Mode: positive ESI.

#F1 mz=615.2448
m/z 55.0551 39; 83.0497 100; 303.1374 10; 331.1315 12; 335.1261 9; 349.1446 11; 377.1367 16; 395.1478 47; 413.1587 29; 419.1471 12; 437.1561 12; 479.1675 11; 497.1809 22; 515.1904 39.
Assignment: Small ions: 83.0497 C5H7O+, 55.0551 C4H7+. RT 162 s.

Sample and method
Source: Astrotrichilia valiandra
Mass spectrometer: Q Exactive
Material: leaves
Extract: ethyl acetate (100%)
Method: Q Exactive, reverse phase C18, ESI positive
Dataset: sdiv ecometabolomics toydataset
